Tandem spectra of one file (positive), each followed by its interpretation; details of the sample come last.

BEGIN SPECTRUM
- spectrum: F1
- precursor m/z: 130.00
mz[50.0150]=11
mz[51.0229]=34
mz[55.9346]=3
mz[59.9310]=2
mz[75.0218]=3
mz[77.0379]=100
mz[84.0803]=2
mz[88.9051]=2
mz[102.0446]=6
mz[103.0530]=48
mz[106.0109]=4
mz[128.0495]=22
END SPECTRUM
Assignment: Reads as inorganic or metal-containing ion. This scan alone may not settle the call. (p = 0.78). Elutes at 8.5 min.

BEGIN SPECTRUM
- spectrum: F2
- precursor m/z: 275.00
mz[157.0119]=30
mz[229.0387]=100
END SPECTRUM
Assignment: Reads as inorganic or metal-containing ion. This scan alone may not settle the call. (p = 0.78). Elutes at 8.5 min.

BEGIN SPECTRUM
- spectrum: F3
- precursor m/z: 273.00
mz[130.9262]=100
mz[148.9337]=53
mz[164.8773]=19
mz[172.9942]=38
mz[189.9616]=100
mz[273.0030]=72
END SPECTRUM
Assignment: Reads as inorganic or metal-containing ion. (p = 0.80). Elutes at 8.5 min.

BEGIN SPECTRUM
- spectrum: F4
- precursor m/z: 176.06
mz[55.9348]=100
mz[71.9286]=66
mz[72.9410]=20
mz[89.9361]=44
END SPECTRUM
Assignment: Reads as inorganic or metal-containing ion. (p = 0.80). Elutes at 8.6 min.

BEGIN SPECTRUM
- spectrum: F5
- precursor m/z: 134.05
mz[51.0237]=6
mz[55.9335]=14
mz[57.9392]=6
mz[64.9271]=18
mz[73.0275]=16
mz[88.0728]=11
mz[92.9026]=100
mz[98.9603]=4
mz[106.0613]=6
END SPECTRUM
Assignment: Reads as inorganic or metal-containing ion. This scan alone may not settle the call. (p = 0.78). Elutes at 8.6 min.

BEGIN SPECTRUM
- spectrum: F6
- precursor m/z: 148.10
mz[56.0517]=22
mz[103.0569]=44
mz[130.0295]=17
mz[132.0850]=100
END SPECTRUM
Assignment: Reads as inorganic or metal-containing ion. This scan alone may not settle the call. (p = 0.78). Elutes at 8.6 min.

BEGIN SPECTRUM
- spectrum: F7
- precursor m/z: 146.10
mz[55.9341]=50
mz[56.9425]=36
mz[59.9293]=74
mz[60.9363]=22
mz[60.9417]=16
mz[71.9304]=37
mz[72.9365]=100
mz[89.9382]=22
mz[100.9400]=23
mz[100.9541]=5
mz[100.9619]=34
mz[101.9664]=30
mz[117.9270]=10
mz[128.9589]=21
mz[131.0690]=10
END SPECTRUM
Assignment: Reads as inorganic or metal-containing ion. (p = 0.80). Elutes at 8.6 min.

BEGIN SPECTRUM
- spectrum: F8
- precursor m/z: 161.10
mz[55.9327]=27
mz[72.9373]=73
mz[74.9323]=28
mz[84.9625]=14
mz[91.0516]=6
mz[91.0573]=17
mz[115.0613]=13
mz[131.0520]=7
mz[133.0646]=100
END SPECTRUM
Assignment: Reads as inorganic or metal-containing ion. This scan alone may not settle the call. (p = 0.78). Elutes at 8.6 min.

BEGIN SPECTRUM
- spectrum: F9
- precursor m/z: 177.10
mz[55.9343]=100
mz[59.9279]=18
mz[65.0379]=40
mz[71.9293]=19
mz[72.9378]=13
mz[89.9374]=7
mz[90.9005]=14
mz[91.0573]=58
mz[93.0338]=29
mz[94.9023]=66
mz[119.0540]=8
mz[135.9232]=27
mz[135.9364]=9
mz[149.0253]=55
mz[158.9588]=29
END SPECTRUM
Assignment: Reads as inorganic or metal-containing ion. This scan alone may not settle the call. (p = 0.78). Elutes at 8.6 min.

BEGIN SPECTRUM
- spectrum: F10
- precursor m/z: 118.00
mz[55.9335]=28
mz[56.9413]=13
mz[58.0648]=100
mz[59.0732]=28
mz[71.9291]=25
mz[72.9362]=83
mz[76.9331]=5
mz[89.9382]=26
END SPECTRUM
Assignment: Reads as inorganic or metal-containing ion. (p = 0.80). Elutes at 8.6 min.

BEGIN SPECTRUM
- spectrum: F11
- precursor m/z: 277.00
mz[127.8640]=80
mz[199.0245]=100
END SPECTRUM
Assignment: Reads as inorganic or metal-containing ion. This scan alone may not settle the call. (p = 0.78). Elutes at 8.6 min.

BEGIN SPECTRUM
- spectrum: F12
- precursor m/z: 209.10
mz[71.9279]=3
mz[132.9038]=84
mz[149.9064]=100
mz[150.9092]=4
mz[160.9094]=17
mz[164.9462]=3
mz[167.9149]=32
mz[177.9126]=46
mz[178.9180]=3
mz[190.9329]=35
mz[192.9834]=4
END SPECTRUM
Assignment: Reads as inorganic or metal-containing ion. (p = 0.80) The spectrum may be mixed. Elutes at 8.6 min.

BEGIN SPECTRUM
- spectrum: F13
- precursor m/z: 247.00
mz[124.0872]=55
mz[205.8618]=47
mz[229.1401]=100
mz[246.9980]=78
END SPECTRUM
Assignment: Reads as inorganic or metal-containing ion. This scan alone may not settle the call. (p = 0.78). Elutes at 8.6 min.

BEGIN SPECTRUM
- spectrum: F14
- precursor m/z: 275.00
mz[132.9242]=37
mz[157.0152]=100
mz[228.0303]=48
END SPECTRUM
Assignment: Reads as inorganic or metal-containing ion. This scan alone may not settle the call. (p = 0.78). Elutes at 8.6 min.

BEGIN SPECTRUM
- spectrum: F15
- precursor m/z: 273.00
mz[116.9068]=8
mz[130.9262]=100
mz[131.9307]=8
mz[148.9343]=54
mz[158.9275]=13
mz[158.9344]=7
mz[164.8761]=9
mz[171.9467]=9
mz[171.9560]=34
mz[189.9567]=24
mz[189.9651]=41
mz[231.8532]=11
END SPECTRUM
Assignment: Reads as inorganic or metal-containing ion. (p = 0.80). Elutes at 8.6 min.

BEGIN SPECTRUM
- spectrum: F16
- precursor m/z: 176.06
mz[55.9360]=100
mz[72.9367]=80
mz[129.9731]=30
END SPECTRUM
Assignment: Reads as inorganic or metal-containing ion. This scan alone may not settle the call. (p = 0.78). Elutes at 8.6 min.

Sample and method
MS platform: ABI Sciex 5600 TripleTOF
Run type: standard
Run details: material: Blood (serum); chromatography: Reversed phase; ACQUITY UPLC BEH C18 (100 x 2.1mm,1.7um)
Project: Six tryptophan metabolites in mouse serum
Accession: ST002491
